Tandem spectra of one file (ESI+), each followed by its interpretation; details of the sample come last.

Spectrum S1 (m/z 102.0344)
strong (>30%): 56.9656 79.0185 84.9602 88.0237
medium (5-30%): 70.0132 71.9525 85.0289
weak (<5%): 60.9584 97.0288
Unassigned. It comes off at 0.7 min.

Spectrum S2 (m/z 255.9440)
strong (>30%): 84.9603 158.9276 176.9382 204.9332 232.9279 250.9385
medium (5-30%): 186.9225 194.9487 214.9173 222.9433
Likely inorganic or metal-containing ion. Estimated probability 0.80. It comes off at 0.7 min.

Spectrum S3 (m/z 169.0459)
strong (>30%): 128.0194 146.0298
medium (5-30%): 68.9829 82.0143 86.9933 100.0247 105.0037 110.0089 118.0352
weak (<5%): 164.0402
Probably not a sample metabolite as such: magnesium adduct ion, MgC5H9N2O3+. Estimated probability 0.93. It comes off at 0.7 min.

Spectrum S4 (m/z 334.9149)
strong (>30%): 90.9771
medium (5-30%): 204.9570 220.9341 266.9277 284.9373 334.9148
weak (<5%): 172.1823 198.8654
Likely inorganic or metal-containing ion. Estimated probability 0.80. It comes off at 0.7 min.

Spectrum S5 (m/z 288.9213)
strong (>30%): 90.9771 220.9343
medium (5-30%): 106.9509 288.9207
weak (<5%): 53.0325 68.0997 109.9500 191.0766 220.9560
Likely inorganic or metal-containing ion. Estimated probability 0.80. It comes off at 0.7 min.

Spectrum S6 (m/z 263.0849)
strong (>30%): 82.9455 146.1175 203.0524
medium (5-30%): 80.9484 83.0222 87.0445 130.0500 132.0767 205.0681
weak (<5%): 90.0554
Ion formula probably C13H15N2O2S+. The call may need more than this one scan. Some main peaks are unassigned, so the spectrum may be mixed. It comes off at 0.9 min.

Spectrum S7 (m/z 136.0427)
strong (>30%): 73.0291 [C3H5O2+ (loss of CH5NS)] 119.0163 [C4H7O2S+ (loss of NH3)]
medium (5-30%): 74.9905 [C2H3OS+ (loss of C2H7NO)] 77.0062 [C2H5OS+ (loss of C2H5NO)] 90.0376 [C3H8NS+ (loss of CH2O2)]
weak (<5%): 55.9427 71.0134 75.0271 91.0550 118.0653
Likely Methylcysteine, CSCC(N)C(=O)O (C4H9NO2S, [M+H]+). Class: Carboxylic acids and derivatives. Estimated probability 0.85. It comes off at 1.0 min.
Candidates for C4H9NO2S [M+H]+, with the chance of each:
  Methylcysteine, CSCC(N)C(=O)O 0.85
  other 0.15

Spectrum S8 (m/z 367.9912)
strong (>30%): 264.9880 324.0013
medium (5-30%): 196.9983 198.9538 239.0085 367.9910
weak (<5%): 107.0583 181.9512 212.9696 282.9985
Probably not a sample metabolite as such: iron adduct ion, FeC9H14NO11+. Estimated probability 0.80. It comes off at 1.2 min.

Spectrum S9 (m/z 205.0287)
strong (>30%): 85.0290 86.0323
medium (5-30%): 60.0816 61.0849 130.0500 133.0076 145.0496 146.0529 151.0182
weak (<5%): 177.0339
Small ions: 130.0500 C5H8NO3+, 85.0290 C4H5O2+. Often a marker: 85.0290 (the acylcarnitine marker); isomers are possible. It comes off at 1.3 min.

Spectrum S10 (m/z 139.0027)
strong (>30%): 68.9978 [C3HO2+ (loss of C3H2O2)] 111.0079 [C5H3O3+ (loss of CO)]
medium (5-30%): 55.0186 [C3H3O+ (loss of C3O3)] 121.0398 129.0182 139.0027 [C6H3O4+ precursor]
weak (<5%): 56.9655 83.0498 93.0703 97.0651
Ion formula probably C6H3O4+. May be an in-source fragment. Estimated probability 0.74. It comes off at 1.4 min.

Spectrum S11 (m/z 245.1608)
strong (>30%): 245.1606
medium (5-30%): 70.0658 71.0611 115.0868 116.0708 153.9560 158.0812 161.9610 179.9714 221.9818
Likely formula C10H20N4O3 ([M+H]+, ion C10H21N4O3+). It comes off at 2.0 min.

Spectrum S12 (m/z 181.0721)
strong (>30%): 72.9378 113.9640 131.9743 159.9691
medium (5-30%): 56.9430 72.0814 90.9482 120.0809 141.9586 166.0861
Composition C7H9N4O2+; not identified further. This ion alone may not settle the call. Some main peaks are unassigned, so the spectrum may be mixed. It comes off at 2.1 min.

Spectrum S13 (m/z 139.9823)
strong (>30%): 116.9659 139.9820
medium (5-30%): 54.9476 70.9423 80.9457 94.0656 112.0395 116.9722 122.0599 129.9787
Likely inorganic or metal-containing ion. Estimated probability 0.80. It comes off at 2.2 min.

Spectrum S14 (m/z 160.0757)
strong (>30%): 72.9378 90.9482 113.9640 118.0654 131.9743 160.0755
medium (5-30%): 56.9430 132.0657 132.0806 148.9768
Ion formula probably C10H10NO+. The call may need more than this one scan. Some main peaks are unassigned, so the spectrum may be mixed. It comes off at 2.8 min.

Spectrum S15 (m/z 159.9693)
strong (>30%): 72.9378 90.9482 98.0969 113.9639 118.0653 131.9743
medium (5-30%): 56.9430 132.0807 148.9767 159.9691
Likely inorganic or metal-containing ion. Estimated probability 0.80. It comes off at 4.3 min.

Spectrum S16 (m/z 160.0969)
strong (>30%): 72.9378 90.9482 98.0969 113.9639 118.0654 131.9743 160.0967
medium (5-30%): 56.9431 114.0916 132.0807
Ion formula probably C7H14NO3+. Some main peaks are unassigned, so the spectrum may be mixed. It comes off at 4.3 min.

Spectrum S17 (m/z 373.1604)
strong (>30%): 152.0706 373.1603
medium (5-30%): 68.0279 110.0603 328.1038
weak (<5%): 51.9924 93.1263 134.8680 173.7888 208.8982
Losses from the precursor: C2H7N to 328.1038. Small ions: 152.0706 C8H10NO2+, 110.0603 C6H8NO+. Ranked ion formulas (unconfirmed): C16H25N2O8+ (55% of fragment height). It comes off at 4.4 min.

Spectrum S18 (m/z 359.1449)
strong (>30%): 152.0705 [C8H10NO2+]
medium (5-30%): 57.0707 [C4H9+] 110.0602 [C6H8NO+] 328.1023 341.3040 359.1443 [C15H23N2O8+ precursor]
weak (<5%): 71.0862 [C5H11+] 81.0704 95.0860 267.2684
Ion formula probably C15H23N2O8+. Estimated probability 0.60. It comes off at 4.5 min.
Candidates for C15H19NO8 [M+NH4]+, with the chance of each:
  COC(=O)C1OC(Oc2ccc(NC(C)=O)cc2)C(O)C(O)C1O (in silico) 0.08
  COC1C(C(=O)O)OC(Oc2ccc(NC(C)=O)cc2)C(O)C1O (in silico) 0.03
  other 0.89

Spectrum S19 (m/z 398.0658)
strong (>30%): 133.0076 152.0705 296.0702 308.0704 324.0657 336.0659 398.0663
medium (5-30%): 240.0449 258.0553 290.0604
Losses from the precursor: C2H2O3 to 324.0657. It comes off at 4.5 min.

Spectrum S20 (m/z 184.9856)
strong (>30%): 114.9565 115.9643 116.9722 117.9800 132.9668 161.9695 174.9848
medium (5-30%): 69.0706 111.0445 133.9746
Likely inorganic or metal-containing ion. Estimated probability 0.80. It comes off at 4.6 min.

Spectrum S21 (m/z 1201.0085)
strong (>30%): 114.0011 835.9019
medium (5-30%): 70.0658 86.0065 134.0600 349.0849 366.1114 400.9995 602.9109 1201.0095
Small ions: 134.0600 C8H8NO+, 70.0658 C4H8N+. It comes off at 4.7 min.

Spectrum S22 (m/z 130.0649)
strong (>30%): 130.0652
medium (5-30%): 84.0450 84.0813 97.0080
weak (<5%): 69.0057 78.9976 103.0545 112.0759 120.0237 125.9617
Composition C9H8N+; not identified further. It comes off at 4.8 min.

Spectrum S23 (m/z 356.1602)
strong (>30%): 146.0600 [C9H8NO+] 188.0705 [C11H10NO2+] 205.0971 [C11H13N2O2+]
medium (5-30%): 85.0291 [C4H5O2+] 118.0652 [C8H8N+] 132.0808 [C9H10N+] 141.0184 [C6H5O4+] 144.0811 [C10H10N+]
weak (<5%): 113.0236 159.0924 [C10H11N2+]
Ion formula probably C19H22N3O4+. Estimated probability 0.77. It comes off at 4.8 min.
Candidates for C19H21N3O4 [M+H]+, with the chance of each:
  Cc1noc(C)c1CCC(=O)NC(Cc1c[nH]c2ccccc12)C(=O)O 0.20
  Cc1ncc(CO)c(CNC(Cc2c[nH]c3ccccc23)C(=O)O)c1O 0.04
  other 0.76

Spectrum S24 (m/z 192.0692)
strong (>30%): 56.0503 [C3H6N+] 61.0114 [C2H5S+] 98.0605 [C5H8NO+ (loss of C2H6O2S)] 104.0532 [C4H10NS+ (loss of C3H4O3)] 128.1071 [C7H14NO+ (loss of O2S)] 133.0317 [C5H9O2S+ (piece *C(CCSC)C(=O)O)] 144.0655 [C6H10NO3+ (loss of CH4S)] 150.0583 [C5H12NO2S+ (loss of C2H2O)]
medium (5-30%): 128.0193 146.0632 [C6H12NOS+ (loss of CH2O2)]
Likely N-acetyl-dl-methionine, CSCCC(NC(C)=O)C(=O)O (C7H13NO3S, [M+H]+). Class: Carboxylic acids and derivatives. Estimated probability 0.88. It comes off at 5.0 min.
Candidates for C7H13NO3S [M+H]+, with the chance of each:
  N-acetyl-dl-methionine, CSCCC(NC(C)=O)C(=O)O 0.88
  other 0.12

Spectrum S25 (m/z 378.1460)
strong (>30%): 378.1455 [C18H21FN3O5+ precursor]
medium (5-30%): 70.0659 [C4H8N+] 71.0736 232.0764 [C16H10NO+] 247.0876 254.1050 [C15H14N2O2+•] 316.1457 [C17H19FN3O2+ (loss of CH2O3)] 317.1530 332.1401 361.1422
Likely Levofloxacin N-oxide, CC1COc2c(N3CC[N+](C)([O-])CC3)c(F)cc3c(=O)c(C(=O)O)cn1c23 (C18H20FN3O5, [M+H]+). Class: Quinolines and derivatives. Estimated probability 0.83. It comes off at 5.1 min.
Candidates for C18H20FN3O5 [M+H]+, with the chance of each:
  Levofloxacin N-oxide, CC1COc2c(N3CC[N+](C)([O-])CC3)c(F)cc3c(=O)c(C(=O)O)cn1c23 0.83
  CC1COc2c(N3CCN(C)CC3)c(F)cc3c2[N+]1([O-])C=C(C(=O)O)C3=O 0.05
  other 0.12

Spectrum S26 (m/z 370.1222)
strong (>30%): 221.1072 [C15H13N2+] 370.1216 [C19H20N3O3S+ precursor]
medium (5-30%): 84.0814 [C5H10N+] 247.1228 322.1546
weak (<5%): 195.0913 196.0756 228.0478 269.0742 324.1156
Likely formula C19H19N3O3S ([M+H]+, ion C19H20N3O3S+). Class: Benzothiazepines. Estimated probability 0.87. It comes off at 5.4 min.
Candidates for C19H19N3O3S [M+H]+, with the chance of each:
  O=C(O)CN1CCN(C2=Nc3ccccc3[S+]([O-])c3ccccc32)CC1 (in silico) 0.17
  other 0.83

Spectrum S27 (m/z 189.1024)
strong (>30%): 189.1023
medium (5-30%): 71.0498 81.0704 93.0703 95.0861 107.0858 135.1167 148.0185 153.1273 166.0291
Losses from the precursor: HCl to 153.1273. Small ions: 107.0858 C8H11+, 95.0861 C7H11+, 93.0703 C7H9+, 81.0704 C6H9+, 71.0498 C4H7O+. It comes off at 5.4 min.

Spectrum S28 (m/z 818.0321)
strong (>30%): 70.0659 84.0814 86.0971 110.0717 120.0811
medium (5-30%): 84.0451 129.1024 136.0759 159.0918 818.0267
Small ions: 159.0918 C10H11N2+, 136.0759 C8H10NO+, 129.1024 C6H13N2O+, 120.0811 C8H10N+, 110.0717 C5H8N3+, 86.0971 C5H12N+, 84.0814 C5H10N+, 84.0451 C4H6NO+. Often a marker: 120.0811 (phenylalanine immonium), 110.0717 (histidine immonium), 86.0971 (leucine or isoleucine immonium); isomers are possible. It comes off at 5.5 min.

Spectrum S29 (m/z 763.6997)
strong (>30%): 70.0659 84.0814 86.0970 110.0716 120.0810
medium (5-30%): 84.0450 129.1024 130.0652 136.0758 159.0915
Small ions: 136.0758 C8H10NO+, 130.0652 C9H8N+, 129.1024 C6H13N2O+, 120.0810 C8H10N+, 110.0716 C5H8N3+, 86.0970 C5H12N+, 84.0814 C5H10N+, 84.0450 C4H6NO+, 70.0659 C4H8N+. Often a marker: 120.0810 (phenylalanine immonium), 110.0716 (histidine immonium), 86.0970 (leucine or isoleucine immonium); isomers are possible. It comes off at 5.5 min.

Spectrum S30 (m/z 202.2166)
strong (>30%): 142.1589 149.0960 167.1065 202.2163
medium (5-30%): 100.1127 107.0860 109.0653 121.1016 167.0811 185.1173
Likely formula C12H27NO ([M+H]+, ion C12H28NO+). It comes off at 5.6 min.

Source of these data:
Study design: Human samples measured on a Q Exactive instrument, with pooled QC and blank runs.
Sample metadata: run type: pooled QC; method: Q Exactive
Dataset: data grenoble-08-06-2020-blabla
Repository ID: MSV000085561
